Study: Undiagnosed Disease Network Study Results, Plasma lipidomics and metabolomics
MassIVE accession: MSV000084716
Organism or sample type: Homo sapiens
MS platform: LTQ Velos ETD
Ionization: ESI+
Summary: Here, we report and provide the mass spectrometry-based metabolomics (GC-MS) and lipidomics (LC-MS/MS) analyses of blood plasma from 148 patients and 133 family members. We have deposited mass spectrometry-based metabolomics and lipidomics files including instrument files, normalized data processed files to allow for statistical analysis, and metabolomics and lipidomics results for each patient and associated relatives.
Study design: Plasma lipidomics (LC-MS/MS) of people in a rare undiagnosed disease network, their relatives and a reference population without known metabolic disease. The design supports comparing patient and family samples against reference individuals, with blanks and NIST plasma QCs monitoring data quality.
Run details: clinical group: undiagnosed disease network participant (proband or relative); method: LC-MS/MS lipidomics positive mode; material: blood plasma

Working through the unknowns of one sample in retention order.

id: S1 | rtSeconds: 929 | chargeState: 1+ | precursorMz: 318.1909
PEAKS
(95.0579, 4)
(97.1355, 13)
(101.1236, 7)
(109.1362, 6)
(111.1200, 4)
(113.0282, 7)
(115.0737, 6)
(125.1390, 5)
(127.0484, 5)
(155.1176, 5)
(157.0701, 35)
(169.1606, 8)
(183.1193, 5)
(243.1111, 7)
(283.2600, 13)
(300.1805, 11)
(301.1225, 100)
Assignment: Mass differences fit H2O to 300.1805. Ion formula C15H28NO6+; adduct and structure open. This scan alone may not settle the call. Some main peaks are unassigned, so the spectrum may be mixed.

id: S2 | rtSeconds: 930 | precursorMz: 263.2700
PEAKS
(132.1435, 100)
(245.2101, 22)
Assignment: Ion formula probably C14H35N2O2+. This scan alone may not settle the call. Some main peaks are unassigned, so the spectrum may be mixed.

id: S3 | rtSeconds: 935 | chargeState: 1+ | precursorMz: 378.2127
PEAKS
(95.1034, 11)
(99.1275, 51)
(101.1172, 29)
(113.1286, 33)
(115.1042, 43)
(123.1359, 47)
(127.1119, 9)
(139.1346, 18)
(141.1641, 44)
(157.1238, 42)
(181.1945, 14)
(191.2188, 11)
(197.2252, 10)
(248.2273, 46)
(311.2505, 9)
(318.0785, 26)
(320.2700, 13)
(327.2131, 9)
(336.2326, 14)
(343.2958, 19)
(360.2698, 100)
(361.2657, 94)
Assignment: Fragments with one fitting formula: 141.1641 C10H21+, 127.1119 C8H15O+. No formula scored well. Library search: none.

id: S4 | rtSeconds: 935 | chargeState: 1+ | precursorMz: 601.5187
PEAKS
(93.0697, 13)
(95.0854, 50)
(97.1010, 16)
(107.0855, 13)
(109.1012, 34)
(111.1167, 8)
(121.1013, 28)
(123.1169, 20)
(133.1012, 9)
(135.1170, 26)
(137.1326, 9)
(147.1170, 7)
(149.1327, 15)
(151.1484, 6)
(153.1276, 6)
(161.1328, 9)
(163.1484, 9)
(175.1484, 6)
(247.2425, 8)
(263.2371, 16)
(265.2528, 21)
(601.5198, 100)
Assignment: Assigned ions: 135.1170 C10H15+, 121.1013 C9H13+, 109.1012 C8H13+, 95.0854 C7H11+. C39H69O4+; most likely C39H70O5 as [M+H-H2O]+. No structure assigned. Confidence 0.84.

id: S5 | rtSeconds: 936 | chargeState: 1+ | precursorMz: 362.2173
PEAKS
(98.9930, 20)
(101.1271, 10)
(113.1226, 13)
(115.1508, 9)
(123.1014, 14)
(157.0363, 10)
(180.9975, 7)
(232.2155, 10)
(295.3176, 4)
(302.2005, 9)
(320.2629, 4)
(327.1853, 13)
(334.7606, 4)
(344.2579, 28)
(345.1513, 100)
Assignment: Ion formula C17H32NO7+; adduct and structure open. This scan alone may not settle the call.

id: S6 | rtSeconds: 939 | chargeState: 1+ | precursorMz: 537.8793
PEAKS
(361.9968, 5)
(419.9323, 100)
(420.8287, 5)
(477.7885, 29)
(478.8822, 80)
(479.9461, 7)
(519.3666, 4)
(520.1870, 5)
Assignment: Likely inorganic or metal-containing ion. Confidence 0.65.

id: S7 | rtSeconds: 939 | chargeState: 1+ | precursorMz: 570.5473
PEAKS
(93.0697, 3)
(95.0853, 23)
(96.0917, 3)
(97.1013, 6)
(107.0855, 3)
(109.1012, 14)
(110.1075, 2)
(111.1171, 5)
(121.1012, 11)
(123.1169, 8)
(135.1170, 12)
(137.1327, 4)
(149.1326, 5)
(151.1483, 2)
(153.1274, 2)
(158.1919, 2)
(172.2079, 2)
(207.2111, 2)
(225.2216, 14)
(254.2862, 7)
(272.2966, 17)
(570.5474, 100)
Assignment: Fragments with one fitting formula: 149.1326 C11H17+, 135.1170 C10H15+, 123.1169 C9H15+, 121.1012 C9H13+, 111.1171 C8H15+, 109.1012 C8H13+, 97.1013 C7H13+, 95.0853 C7H11+. No formula scored well. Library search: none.

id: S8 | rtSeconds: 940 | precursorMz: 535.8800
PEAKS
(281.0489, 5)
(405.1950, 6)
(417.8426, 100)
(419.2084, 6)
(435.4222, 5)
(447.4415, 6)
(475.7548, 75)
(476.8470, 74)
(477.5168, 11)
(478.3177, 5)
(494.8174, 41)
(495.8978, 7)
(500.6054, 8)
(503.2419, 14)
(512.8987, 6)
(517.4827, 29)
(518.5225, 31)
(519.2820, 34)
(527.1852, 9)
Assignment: Likely inorganic or metal-containing ion. This scan alone may not settle the call. Confidence 0.78.
